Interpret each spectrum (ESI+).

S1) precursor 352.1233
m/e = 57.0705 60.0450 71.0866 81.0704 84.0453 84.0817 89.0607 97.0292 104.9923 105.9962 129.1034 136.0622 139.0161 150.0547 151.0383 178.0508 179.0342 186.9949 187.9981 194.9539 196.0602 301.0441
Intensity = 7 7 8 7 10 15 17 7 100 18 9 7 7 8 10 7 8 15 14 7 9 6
Low-mass fragments fit 136.0622 C5H6N5+, 97.0292 C5H5O2+, 89.0607 C4H9O2+, 84.0817 C5H10N+, 84.0453 C4H6NO+, 81.0704 C6H9+, 60.0450 C2H6NO+, 57.0705 C4H9+. Formula: undetermined. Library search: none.

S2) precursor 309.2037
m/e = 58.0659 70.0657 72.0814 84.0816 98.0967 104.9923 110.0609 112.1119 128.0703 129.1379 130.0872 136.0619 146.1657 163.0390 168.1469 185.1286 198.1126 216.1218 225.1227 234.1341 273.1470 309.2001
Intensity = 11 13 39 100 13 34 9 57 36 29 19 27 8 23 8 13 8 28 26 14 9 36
Low-mass fragments fit 146.1657 C7H20N3+, 136.0619 C5H6N5+, 130.0872 C6H12NO2+, 112.1119 C7H14N+, 98.0967 C6H12N+, 84.0816 C5H10N+, 72.0814 C4H10N+, 70.0657 C4H8N+, 58.0659 C3H8N+. Formula: undetermined. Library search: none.

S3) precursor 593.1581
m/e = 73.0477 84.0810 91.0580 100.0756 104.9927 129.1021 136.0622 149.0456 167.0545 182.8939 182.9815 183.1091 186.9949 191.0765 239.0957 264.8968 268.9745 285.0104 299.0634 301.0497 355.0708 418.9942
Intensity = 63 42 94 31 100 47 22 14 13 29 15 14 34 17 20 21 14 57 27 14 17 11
Low-mass fragments fit 136.0622 C5H6N5+, 84.0810 C5H10N+. Formula: undetermined. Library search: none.

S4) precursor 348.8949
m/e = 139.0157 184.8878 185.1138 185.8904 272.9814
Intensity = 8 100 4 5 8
Likely inorganic or metal-containing ion.

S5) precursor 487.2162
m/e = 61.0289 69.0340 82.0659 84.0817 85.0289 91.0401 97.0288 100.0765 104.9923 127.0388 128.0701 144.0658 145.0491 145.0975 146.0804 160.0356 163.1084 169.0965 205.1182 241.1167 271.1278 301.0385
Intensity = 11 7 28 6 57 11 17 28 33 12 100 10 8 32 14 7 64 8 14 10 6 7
Low-mass fragments fit 163.1084 C6H15N2O3+, 145.0975 C6H13N2O2+, 144.0658 C6H10NO3+, 100.0765 C5H10NO+, 97.0288 C5H5O2+, 85.0289 C4H5O2+, 84.0817 C5H10N+, 82.0659 C5H8N+, 69.0340 C4H5O+, 61.0289 C2H5O2+. Formula: undetermined. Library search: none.

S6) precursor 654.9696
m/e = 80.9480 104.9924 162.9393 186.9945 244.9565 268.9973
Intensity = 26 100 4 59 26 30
Reads as salt cluster ion (C14H21O14ClNa9+).

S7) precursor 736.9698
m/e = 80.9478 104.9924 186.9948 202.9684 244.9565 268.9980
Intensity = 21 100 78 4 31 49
Reads as salt cluster ion (C16H24O16ClNa10+).

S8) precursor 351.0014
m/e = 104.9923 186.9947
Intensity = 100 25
Reads as salt cluster ion (C8H12O8Na5+).

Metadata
Study organism: Rattus norvegicus
MS platform: Thermo Q Exactive HF-X Orbitrap
Run details: method: positive ion mode, reversed phase HSS T3; material: Rat H9C2 cell line; chromatography: Reversed phase; ACQUITY UPLC HSS T3 (100 x 2.1mm,1.8um)
Dataset: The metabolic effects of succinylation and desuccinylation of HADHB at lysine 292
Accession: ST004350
